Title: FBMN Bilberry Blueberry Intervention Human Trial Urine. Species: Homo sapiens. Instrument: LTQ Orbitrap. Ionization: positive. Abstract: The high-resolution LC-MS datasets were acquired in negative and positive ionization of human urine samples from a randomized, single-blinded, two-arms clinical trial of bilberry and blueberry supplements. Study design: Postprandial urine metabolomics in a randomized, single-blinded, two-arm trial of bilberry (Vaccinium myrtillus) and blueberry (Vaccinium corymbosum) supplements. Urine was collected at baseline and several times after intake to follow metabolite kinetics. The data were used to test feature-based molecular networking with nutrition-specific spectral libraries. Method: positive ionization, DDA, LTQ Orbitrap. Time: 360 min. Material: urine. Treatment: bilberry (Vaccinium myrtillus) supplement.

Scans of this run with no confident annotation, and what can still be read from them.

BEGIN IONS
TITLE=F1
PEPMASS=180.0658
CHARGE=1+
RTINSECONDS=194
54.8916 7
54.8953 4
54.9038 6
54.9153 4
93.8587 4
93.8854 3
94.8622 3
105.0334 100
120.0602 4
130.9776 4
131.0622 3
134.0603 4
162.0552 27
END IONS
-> [M+H]+ of C9H9NO3; a weak lead is Hippuric acid, O=C(O)CNC(=O)c1ccccc1 or something close to it. Class: Benzene and substituted derivatives.
Structure candidates for C9H9NO3 [M+H]+, most likely first: Hippuric acid, O=C(O)CNC(=O)c1ccccc1 39%; something else 61%

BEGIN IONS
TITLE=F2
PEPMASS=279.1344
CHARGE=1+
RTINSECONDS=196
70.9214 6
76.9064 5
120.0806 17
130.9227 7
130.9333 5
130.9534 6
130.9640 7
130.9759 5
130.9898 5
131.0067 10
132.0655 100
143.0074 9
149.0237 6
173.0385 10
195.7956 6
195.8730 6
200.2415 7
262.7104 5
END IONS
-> [M+H]+ of C14H18N2O4; a weak lead is NC(Cc1ccccc1)C(=O)N1CC(O)CC1C(=O)O or something close to it. This scan alone may not settle the call.
Structure candidates for C14H18N2O4 [M+H]+, most likely first: NC(Cc1ccccc1)C(=O)N1CC(O)CC1C(=O)O 59%; something else 41%

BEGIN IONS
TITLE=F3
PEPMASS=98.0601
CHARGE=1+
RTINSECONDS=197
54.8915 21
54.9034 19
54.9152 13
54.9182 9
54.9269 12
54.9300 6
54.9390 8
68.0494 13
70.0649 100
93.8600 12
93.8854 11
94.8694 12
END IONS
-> Best ion formula, uncertain: C5H8NO+. This scan alone may not settle the call.

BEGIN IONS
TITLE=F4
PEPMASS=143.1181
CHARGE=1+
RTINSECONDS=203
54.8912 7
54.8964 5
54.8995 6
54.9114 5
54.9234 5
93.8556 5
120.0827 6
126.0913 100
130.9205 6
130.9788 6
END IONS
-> Best ion formula, uncertain: C7H15N2O+.

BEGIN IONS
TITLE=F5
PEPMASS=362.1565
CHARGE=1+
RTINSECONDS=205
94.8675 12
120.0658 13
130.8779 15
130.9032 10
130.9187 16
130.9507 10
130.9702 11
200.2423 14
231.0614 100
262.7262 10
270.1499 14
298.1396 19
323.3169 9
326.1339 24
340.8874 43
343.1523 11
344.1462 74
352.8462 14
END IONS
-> Best ion formula, uncertain: C14H24N3O8+. This scan alone may not settle the call.

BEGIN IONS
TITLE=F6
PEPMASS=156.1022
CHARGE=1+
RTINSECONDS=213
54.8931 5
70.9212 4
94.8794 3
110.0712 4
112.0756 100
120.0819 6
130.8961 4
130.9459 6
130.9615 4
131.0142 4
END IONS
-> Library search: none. Candidate ion formulas, none certain: C8H14NO2+, score 0.12.

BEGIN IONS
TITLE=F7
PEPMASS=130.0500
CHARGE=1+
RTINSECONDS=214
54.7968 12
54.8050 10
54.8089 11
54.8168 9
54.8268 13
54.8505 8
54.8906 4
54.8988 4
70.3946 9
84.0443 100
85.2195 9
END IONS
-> C5H8NO3+; most likely C5H7NO3 as [M+H]+. No structure assigned.
Structure candidates for C5H7NO3 [M+H]+, most likely first: Pyroglutamic acid, O=C1CCC(C(=O)O)N1 14%; something else 86%

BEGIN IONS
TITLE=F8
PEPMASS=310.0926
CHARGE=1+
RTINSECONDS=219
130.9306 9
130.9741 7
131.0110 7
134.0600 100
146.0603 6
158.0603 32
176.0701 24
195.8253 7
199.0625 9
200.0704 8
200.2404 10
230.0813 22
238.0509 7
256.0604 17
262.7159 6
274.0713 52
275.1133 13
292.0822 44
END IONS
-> Best ion formula, uncertain: C14H16NO7+.

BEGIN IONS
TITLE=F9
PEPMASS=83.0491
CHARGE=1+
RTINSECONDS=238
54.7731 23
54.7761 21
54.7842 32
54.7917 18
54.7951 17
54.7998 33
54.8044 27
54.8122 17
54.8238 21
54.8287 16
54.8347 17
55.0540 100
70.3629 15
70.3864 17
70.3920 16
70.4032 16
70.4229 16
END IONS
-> Best ion formula, uncertain: C5H7O+. This scan alone may not settle the call. Some main peaks are unassigned, so the spectrum may be mixed.

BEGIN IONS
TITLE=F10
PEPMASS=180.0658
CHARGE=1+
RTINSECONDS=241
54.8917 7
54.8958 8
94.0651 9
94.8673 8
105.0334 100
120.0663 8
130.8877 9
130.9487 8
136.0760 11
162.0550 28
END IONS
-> [M+H]+ of C9H9NO3; a weak lead is Hippuric acid, O=C(O)CNC(=O)c1ccccc1 or something close to it.
Structure candidates for C9H9NO3 [M+H]+, most likely first: Hippuric acid, O=C(O)CNC(=O)c1ccccc1 38%; something else 62%

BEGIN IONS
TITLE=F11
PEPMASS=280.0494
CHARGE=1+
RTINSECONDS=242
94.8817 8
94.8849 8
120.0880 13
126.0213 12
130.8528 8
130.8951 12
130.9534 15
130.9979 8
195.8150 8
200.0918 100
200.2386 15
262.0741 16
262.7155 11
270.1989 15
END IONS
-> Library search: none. No formula scored well. Mass differences fit SO3 to 200.0918.

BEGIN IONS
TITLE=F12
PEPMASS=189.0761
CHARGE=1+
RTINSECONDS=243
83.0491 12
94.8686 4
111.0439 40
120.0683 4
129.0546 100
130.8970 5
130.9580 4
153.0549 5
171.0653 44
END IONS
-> Best ion formula, uncertain: C8H13O5+. This scan alone may not settle the call.
Structure candidates for C8H12O5 [M+H]+, most likely first: [(2S,4R)-4-hydroxy-6-oxooxan-2-yl]methyl acetate, CC(=O)OCC1CC(O)CC(=O)O1 6%; CC(=O)OC1CC2COC(O2)C1O 5%; Isosorbide-2-acetate, CC(=O)OC1COC2C(O)COC12 4%; something else 85%

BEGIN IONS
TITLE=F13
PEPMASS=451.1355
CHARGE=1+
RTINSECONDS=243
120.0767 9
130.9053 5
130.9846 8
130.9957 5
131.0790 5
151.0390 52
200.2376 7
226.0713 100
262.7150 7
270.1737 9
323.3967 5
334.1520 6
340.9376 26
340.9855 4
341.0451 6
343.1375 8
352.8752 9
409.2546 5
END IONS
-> Possibly a dimer of the ion at 226.0713. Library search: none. No formula scored well.

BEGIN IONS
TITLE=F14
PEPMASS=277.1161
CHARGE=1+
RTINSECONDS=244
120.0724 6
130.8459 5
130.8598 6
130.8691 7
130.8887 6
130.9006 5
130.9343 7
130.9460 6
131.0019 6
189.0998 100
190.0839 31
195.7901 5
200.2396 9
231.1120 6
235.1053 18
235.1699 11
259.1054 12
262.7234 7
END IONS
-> C12H18N2NaO4+; most likely C12H18N2O4 as [M+Na]+. No structure assigned. Another ion of the same compound would help confirm this.

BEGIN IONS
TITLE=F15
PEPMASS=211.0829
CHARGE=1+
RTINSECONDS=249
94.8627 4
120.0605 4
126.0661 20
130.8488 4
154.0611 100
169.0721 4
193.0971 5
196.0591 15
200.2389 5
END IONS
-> [M+H]+ of C8H10N4O3, probably 1,3,7-trimethyluric acid, Cn1c(=O)c2c(nc(O)n2C)n(C)c1=O. Class: Imidazopyrimidines.
Structure candidates for C8H10N4O3 [M+H]+, most likely first: 1,3,7-trimethyluric acid, Cn1c(=O)c2c(nc(O)n2C)n(C)c1=O 81%; 1,7,9-trimethyl-3H-purine-2,6,8-trione, Cn1c(=O)[nH]c2c(c1=O)n(C)c(=O)n2C 4%; something else 15%

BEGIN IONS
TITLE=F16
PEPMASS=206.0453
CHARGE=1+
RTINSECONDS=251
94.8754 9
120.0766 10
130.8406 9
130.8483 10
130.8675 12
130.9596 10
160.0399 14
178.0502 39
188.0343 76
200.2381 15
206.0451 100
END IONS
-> C10H8NO4+; most likely C10H7NO4 as [M+H]+. No structure assigned.
Structure candidates for C10H7NO4 [M+H]+, most likely first: 6-hydroxykynurenic acid, O=C(O)c1cc(=O)c2cc(O)ccc2[nH]1 12%; something else 88%

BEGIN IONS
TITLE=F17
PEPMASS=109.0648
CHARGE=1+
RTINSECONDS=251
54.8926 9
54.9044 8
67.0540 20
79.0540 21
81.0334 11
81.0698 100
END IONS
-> C7H9O+; most likely C7H8O as [M+H]+. No structure assigned.
Structure candidates for C7H8O [M+H]+, most likely first: Benzyl alcohol, OCc1ccccc1 16%; O-Cresol, Cc1ccccc1O 4%; Cc1cccc(O)c1 4%; p-cresol, Cc1ccc(O)cc1 4%; something else 72%

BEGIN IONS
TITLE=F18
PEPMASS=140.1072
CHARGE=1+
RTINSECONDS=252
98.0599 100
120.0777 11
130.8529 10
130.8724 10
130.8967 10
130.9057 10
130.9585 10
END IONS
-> Best ion formula, uncertain: C8H14NO+.

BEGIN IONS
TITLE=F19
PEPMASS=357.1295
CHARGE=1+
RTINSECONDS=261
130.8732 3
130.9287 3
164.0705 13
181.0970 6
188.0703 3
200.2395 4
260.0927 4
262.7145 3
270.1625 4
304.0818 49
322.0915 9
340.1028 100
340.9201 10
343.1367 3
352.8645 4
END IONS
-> Best ion formula, uncertain: C15H21N2O8+. This scan alone may not settle the call.

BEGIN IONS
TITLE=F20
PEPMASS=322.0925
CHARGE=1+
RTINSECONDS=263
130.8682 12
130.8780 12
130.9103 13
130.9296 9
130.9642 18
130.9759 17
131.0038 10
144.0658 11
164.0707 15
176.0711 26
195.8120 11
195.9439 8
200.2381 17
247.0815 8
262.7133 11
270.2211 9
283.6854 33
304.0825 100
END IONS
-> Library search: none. No formula scored well. Mass differences fit H2O to 304.0825.

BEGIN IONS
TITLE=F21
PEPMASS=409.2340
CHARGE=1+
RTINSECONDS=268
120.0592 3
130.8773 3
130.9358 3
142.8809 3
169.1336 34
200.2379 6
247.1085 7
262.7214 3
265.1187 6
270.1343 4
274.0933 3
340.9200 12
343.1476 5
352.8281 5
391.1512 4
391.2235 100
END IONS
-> Best ion formula, uncertain: C21H33N2O6+. This scan alone may not settle the call.

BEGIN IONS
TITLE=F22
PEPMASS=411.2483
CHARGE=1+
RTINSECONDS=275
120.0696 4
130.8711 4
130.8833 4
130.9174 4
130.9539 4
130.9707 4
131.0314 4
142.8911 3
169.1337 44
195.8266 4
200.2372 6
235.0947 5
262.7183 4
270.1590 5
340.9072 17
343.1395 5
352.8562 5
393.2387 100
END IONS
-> Best ion formula, uncertain: C21H35N2O6+.

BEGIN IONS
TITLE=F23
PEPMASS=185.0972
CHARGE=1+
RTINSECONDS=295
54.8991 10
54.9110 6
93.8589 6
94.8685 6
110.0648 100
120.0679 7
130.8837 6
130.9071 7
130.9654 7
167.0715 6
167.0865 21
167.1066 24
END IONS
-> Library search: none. No formula scored well. Mass differences fit H2O to 167.0865, C2H5NO2 to 110.0648.

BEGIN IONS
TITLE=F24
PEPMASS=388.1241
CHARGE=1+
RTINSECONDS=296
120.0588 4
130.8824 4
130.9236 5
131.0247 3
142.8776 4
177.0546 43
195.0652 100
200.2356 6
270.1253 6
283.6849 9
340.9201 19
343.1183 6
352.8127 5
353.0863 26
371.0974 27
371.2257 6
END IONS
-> Best ion formula, uncertain: C16H22NO10+.

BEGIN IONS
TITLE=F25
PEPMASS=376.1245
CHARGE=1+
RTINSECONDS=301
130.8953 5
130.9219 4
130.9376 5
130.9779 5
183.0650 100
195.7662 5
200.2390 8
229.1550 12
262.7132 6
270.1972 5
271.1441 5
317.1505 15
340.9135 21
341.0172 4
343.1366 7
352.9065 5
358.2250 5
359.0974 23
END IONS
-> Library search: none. Candidate ion formulas, none certain: C15H22NO10+, score 0.09. Mass differences fit NH3 to 359.0974.
